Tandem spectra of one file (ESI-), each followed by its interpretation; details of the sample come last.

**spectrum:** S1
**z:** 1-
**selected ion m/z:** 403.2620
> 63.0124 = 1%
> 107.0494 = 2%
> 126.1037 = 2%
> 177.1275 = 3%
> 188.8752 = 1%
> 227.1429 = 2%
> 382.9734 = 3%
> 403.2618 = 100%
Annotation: C28H35O2-; most likely C28H36O2 as [M-H]-. No structure assigned. A better scan would help confirm this. Confidence 0.92. Elutes at 3.5 min. Collision energy 35.
Fragment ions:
  m/z 107.0494 C7H7O-
  m/z 177.1275 C12H17O-
  m/z 227.1429 C16H19O-
  m/z 403.2618 precursor

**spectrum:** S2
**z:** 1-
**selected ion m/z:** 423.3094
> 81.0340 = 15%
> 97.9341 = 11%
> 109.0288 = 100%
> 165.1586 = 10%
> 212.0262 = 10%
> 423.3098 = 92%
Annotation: Ion formula probably C25H43O5-. A better scan would help confirm this. Confidence 0.70. Elutes at 4.1 min. Collision energy 35.
Fragment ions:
  m/z 81.0340 C5H5O-
  m/z 109.0288 C6H5O2-
  m/z 423.3098 precursor

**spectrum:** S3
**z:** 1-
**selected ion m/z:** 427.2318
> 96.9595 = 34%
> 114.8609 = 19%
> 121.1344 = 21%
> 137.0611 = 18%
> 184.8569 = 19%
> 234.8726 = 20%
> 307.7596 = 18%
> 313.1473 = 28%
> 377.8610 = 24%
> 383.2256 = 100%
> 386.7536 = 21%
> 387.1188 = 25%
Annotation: Ion formula probably C22H35O8-. A better scan would help confirm this. Much of the strong signal is not assigned to this ion. Elutes at 3.6 min. Collision energy 35.

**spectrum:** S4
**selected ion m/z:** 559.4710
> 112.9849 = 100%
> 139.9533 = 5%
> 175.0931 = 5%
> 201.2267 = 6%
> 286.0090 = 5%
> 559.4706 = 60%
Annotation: Ion formula C36H63O4-; adduct and structure open. A better scan would help confirm this. Much of the strong signal is not assigned to this ion. The spectrum may be mixed. Elutes at 3.8 min. Collision energy 35.

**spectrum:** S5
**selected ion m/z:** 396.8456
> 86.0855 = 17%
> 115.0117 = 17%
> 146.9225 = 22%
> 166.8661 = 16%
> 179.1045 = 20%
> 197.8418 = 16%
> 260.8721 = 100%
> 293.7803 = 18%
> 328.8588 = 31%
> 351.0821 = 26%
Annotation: Reads as inorganic or metal-containing ion. Confidence 0.80. The spectrum may be mixed. Elutes at 4.0 min. Collision energy 35.

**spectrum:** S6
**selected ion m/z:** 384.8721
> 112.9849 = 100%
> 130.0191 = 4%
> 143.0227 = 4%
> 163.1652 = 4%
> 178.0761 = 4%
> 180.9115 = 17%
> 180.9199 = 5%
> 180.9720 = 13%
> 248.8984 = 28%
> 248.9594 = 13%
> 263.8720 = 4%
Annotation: Reads as inorganic or metal-containing ion. Confidence 0.80. The spectrum may be mixed. Elutes at 3.7 min. Collision energy 35.

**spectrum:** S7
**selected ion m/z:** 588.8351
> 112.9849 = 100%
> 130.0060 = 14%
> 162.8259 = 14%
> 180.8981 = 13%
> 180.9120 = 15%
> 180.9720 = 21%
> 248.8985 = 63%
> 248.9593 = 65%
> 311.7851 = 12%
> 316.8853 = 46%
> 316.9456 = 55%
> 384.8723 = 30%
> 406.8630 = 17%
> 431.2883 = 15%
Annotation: Reads as inorganic or metal-containing ion. Confidence 0.80. The spectrum may be mixed. Elutes at 4.2 min. Collision energy 35.

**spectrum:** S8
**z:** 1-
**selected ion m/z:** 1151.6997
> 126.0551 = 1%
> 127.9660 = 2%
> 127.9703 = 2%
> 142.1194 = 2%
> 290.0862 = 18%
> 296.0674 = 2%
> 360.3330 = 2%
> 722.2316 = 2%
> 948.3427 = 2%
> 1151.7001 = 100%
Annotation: Ion formula probably C57H103N2O21-. Confidence 0.57. Elutes at 4.3 min. Collision energy 35.
Ranked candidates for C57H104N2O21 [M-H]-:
  GM3 d18:1/16:0, CCCCCCCCCCCCCC=CC(O)C(COC1OC(CO)C(OC2OC(CO)C(O)C(OC3(C(=O)O)CC(O)C(NC(C)=O)C(C(O)C(O)CO)O3)C2O)C(O)C1O)NC(=O)CCCCCCCCCCCCCCC: 43%
  not listed: 57%
Fragment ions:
  m/z 126.0551 C6H8NO2-
  m/z 290.0862 C11H16NO8-
  m/z 1151.7001 precursor

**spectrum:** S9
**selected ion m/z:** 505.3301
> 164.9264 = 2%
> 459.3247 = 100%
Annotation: Ion formula C33H45O4-; adduct and structure open. A better scan would help confirm this. Confidence 0.90. Elutes at 4.3 min. Collision energy 35.
Fragment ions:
  m/z 459.3247 C32H43O2-

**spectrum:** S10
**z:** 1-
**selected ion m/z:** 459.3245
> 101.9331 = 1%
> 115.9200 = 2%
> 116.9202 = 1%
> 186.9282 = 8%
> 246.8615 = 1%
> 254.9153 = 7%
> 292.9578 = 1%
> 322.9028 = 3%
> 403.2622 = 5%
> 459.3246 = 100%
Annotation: Ion formula probably C32H43O2-. This ion alone may not settle the call. Elutes at 4.1 min. Collision energy 35.

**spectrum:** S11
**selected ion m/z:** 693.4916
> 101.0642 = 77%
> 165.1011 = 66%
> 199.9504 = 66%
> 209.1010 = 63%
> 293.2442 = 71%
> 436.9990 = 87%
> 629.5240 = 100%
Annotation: Ion formula probably C38H68F3O7-. This ion alone may not settle the call. Much of the strong signal is not assigned to this ion. Elutes at 3.9 min. Collision energy 35.

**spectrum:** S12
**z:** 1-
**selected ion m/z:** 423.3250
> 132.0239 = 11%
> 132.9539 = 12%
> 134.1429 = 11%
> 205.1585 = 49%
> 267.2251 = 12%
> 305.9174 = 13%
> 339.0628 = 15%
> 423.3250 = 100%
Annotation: Ion formula probably C29H43O2-. Elutes at 3.9 min. Collision energy 35.

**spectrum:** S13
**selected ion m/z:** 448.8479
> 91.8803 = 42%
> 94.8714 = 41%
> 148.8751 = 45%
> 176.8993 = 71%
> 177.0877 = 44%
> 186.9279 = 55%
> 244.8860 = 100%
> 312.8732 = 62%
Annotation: Reads as inorganic or metal-containing ion. Confidence 0.80. The spectrum may be mixed. Elutes at 3.7 min. Collision energy 35.

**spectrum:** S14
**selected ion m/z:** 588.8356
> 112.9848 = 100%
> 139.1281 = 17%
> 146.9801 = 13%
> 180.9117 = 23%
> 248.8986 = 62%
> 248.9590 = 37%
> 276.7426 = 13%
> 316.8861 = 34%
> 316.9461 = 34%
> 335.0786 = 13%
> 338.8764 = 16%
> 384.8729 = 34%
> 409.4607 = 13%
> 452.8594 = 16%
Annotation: Reads as inorganic or metal-containing ion. Confidence 0.80. The spectrum may be mixed. Elutes at 3.6 min. Collision energy 35.

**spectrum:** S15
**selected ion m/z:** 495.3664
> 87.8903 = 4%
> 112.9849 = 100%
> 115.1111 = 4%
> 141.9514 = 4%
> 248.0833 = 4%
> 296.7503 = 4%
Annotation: Ion formula probably C29H51O6-. This ion alone may not settle the call. Much of the strong signal is not assigned to this ion. The spectrum may be mixed. Elutes at 3.6 min. Collision energy 35.

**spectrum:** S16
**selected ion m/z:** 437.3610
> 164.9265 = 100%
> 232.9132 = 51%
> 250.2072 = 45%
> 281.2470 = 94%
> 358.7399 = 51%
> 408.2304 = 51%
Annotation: Ion formula probably C27H49O4-. A better scan would help confirm this. Much of the strong signal is not assigned to this ion. Elutes at 3.7 min. Collision energy 35.

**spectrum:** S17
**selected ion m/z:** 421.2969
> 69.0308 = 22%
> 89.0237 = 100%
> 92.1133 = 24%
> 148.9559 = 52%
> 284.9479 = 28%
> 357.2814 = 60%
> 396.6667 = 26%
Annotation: Losses from the precursor: CH2O2 + H2O to 357.2814. Elutes at 4.0 min. Collision energy 35.

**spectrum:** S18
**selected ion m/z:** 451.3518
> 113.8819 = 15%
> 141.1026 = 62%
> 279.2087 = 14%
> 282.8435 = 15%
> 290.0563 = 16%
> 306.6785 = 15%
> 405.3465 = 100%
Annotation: Losses from the precursor: CH2O2 to 405.3465. Candidate ion formulas, none certain: C26H47N2O4-, score 0.76. If C26H47N2O4-: main product ions: 405.3465 C25H45N2O2-, 279.2087 C16H27N2O2-, 141.1026 C7H13N2O-. Elutes at 3.6 min. Collision energy 35.

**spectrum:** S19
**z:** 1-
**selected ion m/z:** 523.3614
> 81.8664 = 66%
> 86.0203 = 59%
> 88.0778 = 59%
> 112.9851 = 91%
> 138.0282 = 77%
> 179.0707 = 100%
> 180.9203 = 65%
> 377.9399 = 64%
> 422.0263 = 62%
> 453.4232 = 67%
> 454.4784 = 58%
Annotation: Ion formula probably C30H51O7-. A better scan would help confirm this. Much of the strong signal is not assigned to this ion. Elutes at 3.7 min. Collision energy 35.

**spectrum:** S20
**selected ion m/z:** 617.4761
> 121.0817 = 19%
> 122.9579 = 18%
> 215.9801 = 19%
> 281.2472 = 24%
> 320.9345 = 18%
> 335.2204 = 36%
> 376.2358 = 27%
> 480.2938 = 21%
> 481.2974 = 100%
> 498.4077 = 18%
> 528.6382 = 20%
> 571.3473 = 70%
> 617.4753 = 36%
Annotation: Ion formula C36H66NaO6-; adduct and structure open. This ion alone may not settle the call. Much of the strong signal is not assigned to this ion. The spectrum may be mixed. Elutes at 4.0 min. Collision energy 35.

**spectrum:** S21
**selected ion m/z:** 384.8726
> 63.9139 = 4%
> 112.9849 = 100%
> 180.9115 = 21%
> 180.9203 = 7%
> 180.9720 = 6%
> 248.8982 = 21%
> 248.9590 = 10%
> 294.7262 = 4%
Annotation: Reads as inorganic or metal-containing ion. Confidence 0.80. The spectrum may be mixed. Elutes at 4.2 min. Collision energy 35.

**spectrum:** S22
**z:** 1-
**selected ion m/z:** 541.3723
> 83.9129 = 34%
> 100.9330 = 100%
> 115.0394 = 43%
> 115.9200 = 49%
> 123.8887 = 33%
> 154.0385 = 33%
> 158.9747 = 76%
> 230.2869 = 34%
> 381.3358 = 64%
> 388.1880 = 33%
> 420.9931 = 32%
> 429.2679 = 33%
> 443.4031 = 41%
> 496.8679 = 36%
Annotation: Ion formula C30H53O8-; adduct and structure open. A better scan would help confirm this. Much of the strong signal is not assigned to this ion. Elutes at 3.6 min. Collision energy 35.

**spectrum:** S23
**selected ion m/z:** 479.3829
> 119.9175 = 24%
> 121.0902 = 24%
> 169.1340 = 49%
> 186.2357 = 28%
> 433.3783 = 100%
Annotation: Losses from the precursor: CH2O2 to 433.3783. Candidate ion formulas, none certain: C28H51N2O4-, score 0.36. Elutes at 4.1 min. Collision energy 35.

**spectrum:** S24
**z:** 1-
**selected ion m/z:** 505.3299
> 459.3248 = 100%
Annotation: Ion formula probably C33H45O4-. A better scan would help confirm this. Confidence 0.71. Elutes at 3.8 min. Collision energy 35.
Fragment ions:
  m/z 459.3248 C32H43O2-

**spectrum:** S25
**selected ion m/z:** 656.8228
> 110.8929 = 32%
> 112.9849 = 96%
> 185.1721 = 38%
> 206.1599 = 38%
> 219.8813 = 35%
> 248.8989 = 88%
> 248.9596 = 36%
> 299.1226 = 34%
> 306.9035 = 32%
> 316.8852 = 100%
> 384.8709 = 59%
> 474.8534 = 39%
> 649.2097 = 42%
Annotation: Reads as inorganic or metal-containing ion. Confidence 0.65. Elutes at 3.9 min. Collision energy 35.

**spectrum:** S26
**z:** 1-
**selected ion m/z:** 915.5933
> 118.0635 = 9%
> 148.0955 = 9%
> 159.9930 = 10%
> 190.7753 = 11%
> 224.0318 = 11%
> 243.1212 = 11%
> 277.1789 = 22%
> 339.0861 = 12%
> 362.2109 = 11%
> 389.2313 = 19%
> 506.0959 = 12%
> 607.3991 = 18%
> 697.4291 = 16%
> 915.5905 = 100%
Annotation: Tentatively CC(C)(C)c1cc(CCC(=O)OCC(CO)(COC(=O)CCc2cc(C(C)(C)C)c(O)c(C(C)(C)C)c2)COC(=O)CCc2cc(C(C)(C)C)c(O)c(C(C)(C)C)c2)cc(C(C)(C)C)c1O (C56H84O10, [M-H]-). This ion alone may not settle the call. Confidence 0.57. Elutes at 3.7 min. Collision energy 35.
Fragment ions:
  m/z 243.1212 C12H19O5-
  m/z 277.1789 C17H25O3-
  m/z 339.0861 C19H15O6-
  m/z 389.2313 C23H33O5-
  m/z 607.3991 C38H55O6-
  m/z 697.4291 C41H61O9-
  m/z 915.5905 precursor

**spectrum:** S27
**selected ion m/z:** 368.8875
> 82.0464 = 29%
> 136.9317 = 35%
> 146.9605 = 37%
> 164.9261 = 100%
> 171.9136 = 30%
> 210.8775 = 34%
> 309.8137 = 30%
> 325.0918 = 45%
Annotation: Reads as inorganic or metal-containing ion. Confidence 0.65. The spectrum may be mixed. Elutes at 4.3 min. Collision energy 35.

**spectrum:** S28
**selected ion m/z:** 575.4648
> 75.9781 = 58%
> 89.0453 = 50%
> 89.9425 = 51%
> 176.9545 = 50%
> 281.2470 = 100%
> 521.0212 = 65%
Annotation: Ion formula probably C36H63O5-. A better scan would help confirm this. Much of the strong signal is not assigned to this ion. Elutes at 4.1 min. Collision energy 35.

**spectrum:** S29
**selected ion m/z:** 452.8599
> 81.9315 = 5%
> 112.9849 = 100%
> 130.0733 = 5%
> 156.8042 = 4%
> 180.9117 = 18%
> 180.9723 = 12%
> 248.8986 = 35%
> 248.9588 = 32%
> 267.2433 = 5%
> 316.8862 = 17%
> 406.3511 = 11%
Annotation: Reads as inorganic or metal-containing ion. Confidence 0.80. The spectrum may be mixed. Elutes at 3.5 min. Collision energy 35.

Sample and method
Organism: Homo sapiens
Instrument: Obitrap ID-X Tribrid
Method: HILIC, negative ESI, metabolomics
Decomposition stage: Fresh
Time: 2-10 days (fresh, pre-placement)
Material: tibial bone
Clinical group: deceased body donor
Study: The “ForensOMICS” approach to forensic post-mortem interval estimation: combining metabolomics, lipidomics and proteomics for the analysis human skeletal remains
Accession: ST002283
